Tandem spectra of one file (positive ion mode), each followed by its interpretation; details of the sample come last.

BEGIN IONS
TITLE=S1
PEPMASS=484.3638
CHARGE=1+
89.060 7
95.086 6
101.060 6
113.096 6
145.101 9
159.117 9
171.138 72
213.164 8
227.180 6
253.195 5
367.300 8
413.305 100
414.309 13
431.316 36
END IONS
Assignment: Ion C27H50NO6+, likely [M+NH4]+ of C27H46O6; structure open. Class: Steroids and steroid derivatives. Elutes at 310 s.
Ranked candidates for C27H46O6 [M+NH4]+: CC(CCC(O)C(C)C(=O)O)C1CCC2C3C(O)CC4CC(O)CCC4(C)C3CC(O)C12C, p=0.12 | CC(CCCC(C)(O)C(=O)O)C1CCC2C3C(O)CC4CC(O)CCC4(C)C3CC(O)C12C, p=0.06 | CC(CCC(O)C(C)C1C(O)CC2C3C(O)CC4CC(O)CCC4(C)C3CCC21C)C(=O)O, p=0.03 | not listed, p=0.79

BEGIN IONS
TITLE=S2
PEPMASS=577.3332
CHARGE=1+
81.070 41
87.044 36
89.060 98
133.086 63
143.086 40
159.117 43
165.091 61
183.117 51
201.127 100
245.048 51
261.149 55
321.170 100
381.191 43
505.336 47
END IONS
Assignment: Main product ions: 321.170 C18H25O5+, 201.127 C14H17O+, 89.060 C4H9O2+. Best ion formula, uncertain: C30H50NaO9+. Elutes at 292 s.

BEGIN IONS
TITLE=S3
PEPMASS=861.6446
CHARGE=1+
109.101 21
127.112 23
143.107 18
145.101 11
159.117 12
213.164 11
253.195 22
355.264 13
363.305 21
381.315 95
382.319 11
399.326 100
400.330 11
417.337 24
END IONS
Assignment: By mass alone: 159.117 C12H15+, 145.101 C11H13+, 143.107 C8H15O2+, 127.112 C8H15O+, 109.101 C8H13+. Elutes at 296 s.

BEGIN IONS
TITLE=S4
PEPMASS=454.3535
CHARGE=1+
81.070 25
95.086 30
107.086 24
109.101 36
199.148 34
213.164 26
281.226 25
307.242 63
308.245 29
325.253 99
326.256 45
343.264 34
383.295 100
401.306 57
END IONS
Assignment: Main product ions: 401.306 C26H41O3+, 383.295 C26H39O2+, 325.253 C23H33O+, 307.242 C23H31+, 199.148 C15H19+, 109.101 C8H13+. Ion C26H48NO5+, likely [M+NH4]+ of C26H44O5; structure open. Class: Steroids and steroid derivatives. Elutes at 305 s.

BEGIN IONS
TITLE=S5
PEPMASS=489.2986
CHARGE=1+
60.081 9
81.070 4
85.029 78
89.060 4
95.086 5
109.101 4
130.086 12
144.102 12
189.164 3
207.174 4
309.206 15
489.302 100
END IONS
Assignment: By mass alone: 144.102 C7H14NO2+, 130.086 C6H12NO2+, 95.086 C7H11+, 85.029 C4H5O2+, 81.070 C6H9+, 60.081 C3H10N+. Often a marker: 85.029 (the acylcarnitine marker); isomers are possible. Formula candidates: C24H45N2O6S+ (score 0.32, explains 100%). Elutes at 298 s.

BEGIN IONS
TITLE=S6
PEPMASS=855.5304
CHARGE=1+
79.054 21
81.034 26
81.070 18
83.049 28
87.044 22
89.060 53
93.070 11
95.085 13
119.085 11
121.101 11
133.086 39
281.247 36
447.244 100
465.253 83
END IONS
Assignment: By mass alone: 121.101 C9H13+, 95.085 C7H11+, 89.060 C4H9O2+, 87.044 C4H7O2+, 83.049 C5H7O+, 81.070 C6H9+, 81.034 C5H5O+, 79.054 C6H7+. Often a marker: 89.060 (polyethylene glycol unit); isomers are possible. Elutes at 297 s.

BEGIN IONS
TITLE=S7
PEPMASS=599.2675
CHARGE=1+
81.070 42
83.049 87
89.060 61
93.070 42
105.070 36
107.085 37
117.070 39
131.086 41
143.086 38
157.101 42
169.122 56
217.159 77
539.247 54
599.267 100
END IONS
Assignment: Precursor loses C2H4O2 to 539.247. By mass alone: 169.122 C10H17O2+, 157.101 C12H13+, 131.086 C10H11+, 117.070 C9H9+, 93.070 C7H9+, 89.060 C4H9O2+, 83.049 C5H7O+, 81.070 C6H9+. Often a marker: 89.060 (polyethylene glycol unit); isomers are possible. Elutes at 294 s.

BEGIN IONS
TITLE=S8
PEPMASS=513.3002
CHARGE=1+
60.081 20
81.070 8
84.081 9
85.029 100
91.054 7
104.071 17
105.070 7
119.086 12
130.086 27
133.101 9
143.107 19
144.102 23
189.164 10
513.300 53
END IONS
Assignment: By mass alone: 144.102 C7H14NO2+, 143.107 C8H15O2+, 130.086 C6H12NO2+, 119.086 C9H11+, 104.071 C4H10NO2+, 85.029 C4H5O2+, 84.081 C5H10N+, 60.081 C3H10N+. Often a marker: 85.029 (the acylcarnitine marker); isomers are possible. Formula candidates: C22H45N2O11+ (score 0.18, explains 100%). Elutes at 295 s.

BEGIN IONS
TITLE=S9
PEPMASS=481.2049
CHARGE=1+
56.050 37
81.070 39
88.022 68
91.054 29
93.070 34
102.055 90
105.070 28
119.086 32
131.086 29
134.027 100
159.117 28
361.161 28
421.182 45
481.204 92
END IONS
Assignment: Ion C22H34NaO10+, likely [M+Na]+ of C22H34O10; structure open. This scan alone may not settle the call. Elutes at 304 s.

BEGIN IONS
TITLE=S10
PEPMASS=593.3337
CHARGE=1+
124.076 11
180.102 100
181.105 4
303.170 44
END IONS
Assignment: Main product ions: 303.170 C17H23N2O3+, 180.102 C10H14NO2+, 124.076 C7H10NO+. Likely Urobilinogen, CCC1=C(C)C(Cc2[nH]c(Cc3[nH]c(CC4NC(=O)C(C)=C4CC)c(C)c3CCC(=O)O)c(CCC(=O)O)c2C)NC1=O (C33H44N4O6, [M+H]+). Elutes at 304 s.
Ranked candidates for C33H44N4O6 [M+H]+: Urobilinogen, CCC1=C(C)C(Cc2[nH]c(Cc3[nH]c(CC4NC(=O)C(C)=C4CC)c(C)c3CCC(=O)O)c(CCC(=O)O)c2C)NC1=O, p=0.70 | CCC1=C(C)C(Cc2[nH]c(Cc3[nH]c(CC4NC(=O)C(CC)=C4C)c(C)c3CCC(=O)O)c(CCC(=O)O)c2C)NC1=O, p=0.06 | not listed, p=0.24

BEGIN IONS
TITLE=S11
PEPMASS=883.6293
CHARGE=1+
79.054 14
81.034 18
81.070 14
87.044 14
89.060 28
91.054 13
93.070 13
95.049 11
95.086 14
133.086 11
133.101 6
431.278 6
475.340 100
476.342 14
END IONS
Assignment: By mass alone: 95.086 C7H11+, 93.070 C7H9+, 91.054 C7H7+, 89.060 C4H9O2+, 87.044 C4H7O2+, 81.070 C6H9+, 81.034 C5H5O+, 79.054 C6H7+. Often a marker: 89.060 (polyethylene glycol unit); isomers are possible. Elutes at 298 s.

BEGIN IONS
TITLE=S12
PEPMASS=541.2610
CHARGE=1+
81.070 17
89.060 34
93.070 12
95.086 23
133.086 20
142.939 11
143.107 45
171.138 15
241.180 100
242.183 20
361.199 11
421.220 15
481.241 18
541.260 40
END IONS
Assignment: Precursor loses C2H4O2 to 481.241, C6H12O6 to 361.199. Best ion formula, uncertain: C27H41O11+. This scan alone may not settle the call. Elutes at 309 s.

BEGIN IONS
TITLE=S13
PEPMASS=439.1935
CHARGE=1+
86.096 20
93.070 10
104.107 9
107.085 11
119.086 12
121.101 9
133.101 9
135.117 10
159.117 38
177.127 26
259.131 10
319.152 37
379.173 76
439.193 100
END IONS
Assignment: Precursor loses C2H4O2 to 379.173, C6H12O6 to 259.131. By mass alone: 159.117 C12H15+, 135.117 C10H15+, 121.101 C9H13+, 119.086 C9H11+, 107.085 C8H11+, 104.107 C5H14NO+, 93.070 C7H9+, 86.096 C5H12N+. Elutes at 301 s.

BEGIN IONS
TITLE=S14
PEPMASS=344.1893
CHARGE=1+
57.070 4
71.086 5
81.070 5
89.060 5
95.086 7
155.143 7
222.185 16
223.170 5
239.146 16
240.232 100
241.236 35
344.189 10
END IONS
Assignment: Best ion formula, uncertain: C17H30NO4S+. This scan alone may not settle the call. Elutes at 299 s.

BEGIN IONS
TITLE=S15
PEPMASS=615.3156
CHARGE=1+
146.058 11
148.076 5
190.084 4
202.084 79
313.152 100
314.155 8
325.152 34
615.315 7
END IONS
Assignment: Fragments: 202.084 C10H13NNaO2+, 190.084 C9H13NNaO2+, 148.076 C9H10NO+, 146.058 C7H9NNaO+. Likely Urobilinogen, CCC1=C(C)C(Cc2[nH]c(Cc3[nH]c(CC4NC(=O)C(C)=C4CC)c(C)c3CCC(=O)O)c(CCC(=O)O)c2C)NC1=O (C33H44N4O6, [M+Na]+). Elutes at 305 s.
Ranked candidates for C33H44N4O6 [M+Na]+: Urobilinogen, CCC1=C(C)C(Cc2[nH]c(Cc3[nH]c(CC4NC(=O)C(C)=C4CC)c(C)c3CCC(=O)O)c(CCC(=O)O)c2C)NC1=O, p=0.73 | CCC1=C(C)C(Cc2[nH]c(Cc3[nH]c(CC4NC(=O)C(CC)=C4C)c(C)c3CCC(=O)O)c(CCC(=O)O)c2C)NC1=O, p=0.08 | not listed, p=0.19

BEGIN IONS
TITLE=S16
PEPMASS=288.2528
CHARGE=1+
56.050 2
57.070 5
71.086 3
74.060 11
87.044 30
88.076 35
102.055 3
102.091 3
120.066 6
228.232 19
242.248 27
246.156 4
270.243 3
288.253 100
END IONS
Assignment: Precursor loses CH2O2 to 242.248, C2H4O2 to 228.232. Main product ions: 242.248 C15H32NO+, 228.232 C14H30NO+, 88.076 C4H10NO+, 87.044 C4H7O2+. Ion C16H34NO3+, likely [M+H]+ of C16H33NO3; structure open. Elutes at 307 s.
Ranked candidates for C16H33NO3 [M+H]+: 2-[dodecyl(2-hydroxyethyl)amino]acetic acid, CCCCCCCCCCCCN(CCO)CC(=O)O, p=0.25 | not listed, p=0.75

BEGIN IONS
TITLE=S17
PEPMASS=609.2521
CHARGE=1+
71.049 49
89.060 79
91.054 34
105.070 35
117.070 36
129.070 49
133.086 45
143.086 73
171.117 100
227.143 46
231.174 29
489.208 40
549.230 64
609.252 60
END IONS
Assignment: Precursor loses C2H4O2 to 549.230. Fragments: 549.230 C26H38NaO11+, 171.117 C13H15+, 143.086 C11H11+, 129.070 C10H9+, 89.060 C4H9O2+, 71.049 C4H7O+. Ion C28H42NaO13+, likely [M+Na]+ of C28H42O13; structure open. Elutes at 300 s.

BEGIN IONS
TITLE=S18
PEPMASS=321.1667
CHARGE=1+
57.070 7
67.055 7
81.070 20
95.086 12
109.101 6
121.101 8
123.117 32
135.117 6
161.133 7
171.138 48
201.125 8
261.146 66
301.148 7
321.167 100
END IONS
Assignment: Precursor loses C2H4O2 to 261.146. Fragment formulas: 261.146 C14H22NaO3+, 171.138 C10H19O2+. Ion C16H26NaO5+, likely [M+Na]+ of C16H26O5; structure open. Elutes at 301 s.

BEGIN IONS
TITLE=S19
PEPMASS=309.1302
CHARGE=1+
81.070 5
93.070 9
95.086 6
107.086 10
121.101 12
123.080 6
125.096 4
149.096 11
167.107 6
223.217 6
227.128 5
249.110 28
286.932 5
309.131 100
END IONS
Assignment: Precursor loses C2H4O2 to 249.110. Assigned ions: 249.110 C12H18NaO4+, 149.096 C10H13O+, 121.101 C9H13+, 107.086 C8H11+, 95.086 C7H11+, 93.070 C7H9+. Ion C14H22NaO6+, likely [M+Na]+ of C14H22O6; structure open. Elutes at 307 s.

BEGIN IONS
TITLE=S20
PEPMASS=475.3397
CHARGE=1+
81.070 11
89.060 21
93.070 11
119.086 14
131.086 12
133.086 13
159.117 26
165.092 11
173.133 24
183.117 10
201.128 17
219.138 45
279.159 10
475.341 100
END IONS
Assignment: Fragments: 219.138 C14H19O2+, 159.117 C12H15+. Ion C27H48NaO5+, likely [M+Na]+ of C27H48O5; structure open. Elutes at 299 s.

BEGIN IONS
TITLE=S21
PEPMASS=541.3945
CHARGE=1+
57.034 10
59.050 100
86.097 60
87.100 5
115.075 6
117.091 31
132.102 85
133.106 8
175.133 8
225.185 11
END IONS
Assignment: By mass alone: 132.102 C6H14NO2+, 117.091 C6H13O2+, 115.075 C6H11O2+, 86.097 C5H12N+, 59.050 C3H7O+, 57.034 C3H5O+. Often a marker: 86.097 (leucine or isoleucine immonium); isomers are possible. Elutes at 295 s.

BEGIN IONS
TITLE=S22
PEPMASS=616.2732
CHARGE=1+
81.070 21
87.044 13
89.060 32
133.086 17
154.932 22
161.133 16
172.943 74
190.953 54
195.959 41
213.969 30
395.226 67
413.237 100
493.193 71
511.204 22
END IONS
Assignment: By mass alone: 161.133 C12H17+, 89.060 C4H9O2+, 87.044 C4H7O2+, 81.070 C6H9+. Often a marker: 89.060 (polyethylene glycol unit); isomers are possible. Elutes at 300 s.

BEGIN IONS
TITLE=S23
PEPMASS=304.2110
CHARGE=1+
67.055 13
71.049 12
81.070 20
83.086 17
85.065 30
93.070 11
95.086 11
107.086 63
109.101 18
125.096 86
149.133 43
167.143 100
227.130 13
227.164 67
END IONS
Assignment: Fragment formulas: 227.164 C13H23O3+, 167.143 C11H19O+, 149.133 C11H17+, 125.096 C8H13O+, 107.086 C8H11+, 85.065 C5H9O+. Ion C15H30NO5+, likely [M+NH4]+ of C15H26O5; structure open. Elutes at 293 s.

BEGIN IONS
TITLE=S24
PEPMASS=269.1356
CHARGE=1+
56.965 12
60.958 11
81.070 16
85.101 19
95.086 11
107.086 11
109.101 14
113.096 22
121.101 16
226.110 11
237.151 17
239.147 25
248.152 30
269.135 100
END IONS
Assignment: Best ion formula, uncertain: C12H22NaO5+. The call may need more than this one scan. Elutes at 302 s.

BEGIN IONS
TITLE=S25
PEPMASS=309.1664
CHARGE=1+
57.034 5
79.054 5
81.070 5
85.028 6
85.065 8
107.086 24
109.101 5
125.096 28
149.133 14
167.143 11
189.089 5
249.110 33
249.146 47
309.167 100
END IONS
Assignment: Precursor loses C2H4O2 to 249.146. Best ion formula, uncertain: C15H26NaO5+. This scan alone may not settle the call. Elutes at 293 s.

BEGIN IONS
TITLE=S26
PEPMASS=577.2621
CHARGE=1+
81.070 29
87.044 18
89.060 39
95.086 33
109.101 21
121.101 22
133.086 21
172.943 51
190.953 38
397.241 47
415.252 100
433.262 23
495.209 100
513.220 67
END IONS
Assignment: Best ion formula, uncertain: C26H37N6O9+. The call may need more than this one scan. Elutes at 308 s.

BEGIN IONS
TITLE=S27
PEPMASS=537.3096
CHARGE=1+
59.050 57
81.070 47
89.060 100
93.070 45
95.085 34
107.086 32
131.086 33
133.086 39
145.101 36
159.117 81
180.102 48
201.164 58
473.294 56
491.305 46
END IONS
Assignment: Precursor loses CH2O2 to 491.305, CH2O2 + H2O to 473.294. By mass alone: 159.117 C12H15+, 145.101 C11H13+, 131.086 C10H11+, 95.085 C7H11+, 93.070 C7H9+, 89.060 C4H9O2+, 81.070 C6H9+, 59.050 C3H7O+. Often a marker: 89.060 (polyethylene glycol unit); isomers are possible. Elutes at 304 s.

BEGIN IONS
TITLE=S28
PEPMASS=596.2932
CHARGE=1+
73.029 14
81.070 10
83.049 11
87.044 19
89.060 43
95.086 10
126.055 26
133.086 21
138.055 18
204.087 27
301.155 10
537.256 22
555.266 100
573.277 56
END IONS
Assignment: By mass alone: 138.055 C7H8NO2+, 126.055 C6H8NO2+, 95.086 C7H11+, 89.060 C4H9O2+, 87.044 C4H7O2+, 83.049 C5H7O+, 81.070 C6H9+, 73.029 C3H5O2+. Often a marker: 89.060 (polyethylene glycol unit); isomers are possible. Elutes at 292 s.

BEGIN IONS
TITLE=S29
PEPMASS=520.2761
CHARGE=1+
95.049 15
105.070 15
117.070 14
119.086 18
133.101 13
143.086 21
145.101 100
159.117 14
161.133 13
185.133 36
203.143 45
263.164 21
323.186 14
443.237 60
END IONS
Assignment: Best ion formula, uncertain: C24H42NO11+. This scan alone may not settle the call. Elutes at 294 s.

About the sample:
Source: Homo sapiens
Instrument: Q Exactive
Study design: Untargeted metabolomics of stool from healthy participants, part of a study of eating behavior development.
Clinical group: healthy
Material: stool
Method: C18 RP-UHPLC, Q Exactive, positive mode
Extract: ethanol-water (9:1)
Data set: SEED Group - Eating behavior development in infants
